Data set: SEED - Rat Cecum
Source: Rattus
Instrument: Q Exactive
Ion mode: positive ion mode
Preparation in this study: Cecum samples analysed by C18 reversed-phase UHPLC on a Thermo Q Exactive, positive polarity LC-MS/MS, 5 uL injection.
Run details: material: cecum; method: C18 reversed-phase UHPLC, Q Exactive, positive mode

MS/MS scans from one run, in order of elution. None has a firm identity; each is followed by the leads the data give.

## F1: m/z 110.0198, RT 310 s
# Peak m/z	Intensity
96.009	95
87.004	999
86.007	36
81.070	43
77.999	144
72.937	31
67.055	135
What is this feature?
Likely magnesium adduct ion: MgC2H4N3O+. A better scan would help confirm this.

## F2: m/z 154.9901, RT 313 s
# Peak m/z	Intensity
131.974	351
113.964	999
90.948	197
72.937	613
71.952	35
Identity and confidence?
Reads as inorganic or metal-containing ion.

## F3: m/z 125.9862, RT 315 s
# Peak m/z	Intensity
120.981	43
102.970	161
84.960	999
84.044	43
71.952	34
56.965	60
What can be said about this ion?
Likely calcium adduct ion: CaC3H4NO2+.

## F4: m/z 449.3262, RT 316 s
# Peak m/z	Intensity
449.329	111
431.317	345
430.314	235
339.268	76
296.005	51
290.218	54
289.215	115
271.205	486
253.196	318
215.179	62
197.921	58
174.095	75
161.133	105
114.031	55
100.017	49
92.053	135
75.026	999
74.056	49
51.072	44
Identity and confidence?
Composition C27H45O5+; not identified further. A better scan would help confirm this. Much of the strong signal is not assigned to this ion.

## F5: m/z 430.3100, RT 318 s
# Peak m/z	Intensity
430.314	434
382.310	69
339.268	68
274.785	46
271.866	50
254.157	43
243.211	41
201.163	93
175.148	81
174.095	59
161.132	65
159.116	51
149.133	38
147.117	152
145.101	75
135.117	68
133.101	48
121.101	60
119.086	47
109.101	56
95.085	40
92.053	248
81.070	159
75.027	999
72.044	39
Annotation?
Low-mass fragments fit 161.132 C12H17+, 159.116 C12H15+, 147.117 C11H15+, 145.101 C11H13+, 135.117 C10H15+, 121.101 C9H13+, 109.101 C8H13+, 81.070 C6H9+.

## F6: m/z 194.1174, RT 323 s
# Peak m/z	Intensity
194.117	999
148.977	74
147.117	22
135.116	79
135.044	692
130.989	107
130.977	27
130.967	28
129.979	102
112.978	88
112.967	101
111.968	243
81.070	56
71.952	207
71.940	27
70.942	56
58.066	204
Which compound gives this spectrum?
Ion C11H16NO2+, likely [M]+ of C11H16NO2; structure open.
Chance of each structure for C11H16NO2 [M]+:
- (4-carboxyphenyl)methyl-trimethylazanium, C[N+](C)(C)Cc1ccc(C(=O)O)cc1, p=53%
- something else, p=47%
Peak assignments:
- 194.117 C11H16NO2+ (precursor)
- 135.116 C10H15+ loss of CHNO2
- 135.044 C8H7O2+ loss of C3H9N
- 81.070 C6H9+
- 58.066 C3H8N+

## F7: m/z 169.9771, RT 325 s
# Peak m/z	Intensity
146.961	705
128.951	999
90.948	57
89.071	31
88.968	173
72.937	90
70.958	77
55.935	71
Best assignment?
Reads as inorganic or metal-containing ion.

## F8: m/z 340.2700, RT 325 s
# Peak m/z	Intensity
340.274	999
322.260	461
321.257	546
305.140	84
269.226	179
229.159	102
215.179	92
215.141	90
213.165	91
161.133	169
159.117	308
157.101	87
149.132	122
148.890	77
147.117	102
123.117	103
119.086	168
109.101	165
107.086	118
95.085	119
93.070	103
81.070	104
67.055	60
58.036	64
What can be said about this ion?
Precursor loses H2O to 322.260. Low-mass fragments fit 123.117 C9H15+, 119.086 C9H11+, 109.101 C8H13+, 107.086 C8H11+, 95.085 C7H11+, 93.070 C7H9+, 81.070 C6H9+, 67.055 C5H7+.

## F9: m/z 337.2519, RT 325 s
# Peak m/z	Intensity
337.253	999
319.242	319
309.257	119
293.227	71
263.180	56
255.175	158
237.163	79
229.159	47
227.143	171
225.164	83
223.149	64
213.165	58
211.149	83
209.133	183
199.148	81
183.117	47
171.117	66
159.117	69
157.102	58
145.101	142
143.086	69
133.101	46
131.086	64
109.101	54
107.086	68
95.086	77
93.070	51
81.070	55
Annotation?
Ion formula probably C24H33O+. A better scan would help confirm this.
Peak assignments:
- 337.253 C24H33O+ (precursor)
- 319.242 C24H31+ loss of H2O
- 309.257 C23H33+ loss of CO
- 293.227 C22H29+ loss of C2H4O
- 263.180 C20H23+ loss of C4H10O
- 255.175 C18H23O+ loss of C6H10
- 237.163 C18H21+
- 229.159 C16H21O+
- 227.143 C16H19O+
- 225.164 C17H21+
- 223.149 C17H19+
- 213.165 C16H21+
- 211.149 C16H19+
- 209.133 C16H17+
- 199.148 C15H19+
- 183.117 C14H15+
- 171.117 C13H15+
- 159.117 C12H15+
- 157.102 C12H13+
- 145.101 C11H13+
- 143.086 C11H11+
- 133.101 C10H13+
- 131.086 C10H11+
- 109.101 C8H13+
- 107.086 C8H11+
- 95.086 C7H11+
- 93.070 C7H9+
- 81.070 C6H9+

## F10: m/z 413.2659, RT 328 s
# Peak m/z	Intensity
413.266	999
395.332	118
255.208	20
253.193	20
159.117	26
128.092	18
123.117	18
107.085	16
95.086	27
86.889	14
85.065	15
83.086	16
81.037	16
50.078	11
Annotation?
Ion formula probably C24H38NaO4+.

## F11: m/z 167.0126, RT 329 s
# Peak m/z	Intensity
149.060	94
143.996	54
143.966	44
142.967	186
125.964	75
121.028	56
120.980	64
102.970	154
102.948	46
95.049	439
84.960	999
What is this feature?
Reads as inorganic or metal-containing ion.

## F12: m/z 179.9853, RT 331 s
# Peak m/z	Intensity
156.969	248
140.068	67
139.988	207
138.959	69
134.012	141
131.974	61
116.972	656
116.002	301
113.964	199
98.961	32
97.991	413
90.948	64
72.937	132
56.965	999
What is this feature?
Reads as inorganic or metal-containing ion.

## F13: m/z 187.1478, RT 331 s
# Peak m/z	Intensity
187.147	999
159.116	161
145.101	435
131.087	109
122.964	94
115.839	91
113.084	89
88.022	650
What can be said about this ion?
Composition C14H19+; not identified further. A better scan would help confirm this.

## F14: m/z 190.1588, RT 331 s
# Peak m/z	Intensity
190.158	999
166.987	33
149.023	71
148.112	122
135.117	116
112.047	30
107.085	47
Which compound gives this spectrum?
Ion formula probably C13H20N+.
Peak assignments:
- 190.158 C13H20N+ (precursor)
- 148.112 C10H14N+ loss of C3H6
- 135.117 C10H15+ loss of C3H5N
- 107.085 C8H11+ loss of C5H9N

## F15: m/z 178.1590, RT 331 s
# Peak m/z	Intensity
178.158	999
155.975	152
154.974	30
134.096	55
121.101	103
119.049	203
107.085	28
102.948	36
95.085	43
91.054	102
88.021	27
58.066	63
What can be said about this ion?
Composition C12H20N+; not identified further.

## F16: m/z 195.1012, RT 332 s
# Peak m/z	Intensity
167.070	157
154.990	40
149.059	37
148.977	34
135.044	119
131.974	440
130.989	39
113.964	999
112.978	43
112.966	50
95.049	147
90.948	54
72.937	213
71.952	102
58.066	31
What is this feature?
Ion C11H15O3+, likely [M+H]+ of C11H14O3; structure open. Much of the strong signal is not assigned to this ion.

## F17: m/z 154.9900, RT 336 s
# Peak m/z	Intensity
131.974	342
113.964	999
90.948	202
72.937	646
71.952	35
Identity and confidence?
Reads as inorganic or metal-containing ion.

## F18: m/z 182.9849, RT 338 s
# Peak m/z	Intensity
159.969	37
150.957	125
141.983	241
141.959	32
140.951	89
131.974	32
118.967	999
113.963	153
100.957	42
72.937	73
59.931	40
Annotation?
Reads as inorganic or metal-containing ion.

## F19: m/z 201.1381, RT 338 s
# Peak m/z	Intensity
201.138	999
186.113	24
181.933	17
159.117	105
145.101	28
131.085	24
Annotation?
Ion C13H17N2+, likely [M+H]+ of C13H16N2; structure open. A better scan would help confirm this.
Peak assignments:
- 201.138 C13H17N2+ (precursor)
- 159.117 C12H15+ loss of CH2N2
- 145.101 C11H13+ loss of C2H4N2
- 131.085 C10H11+ loss of C3H6N2
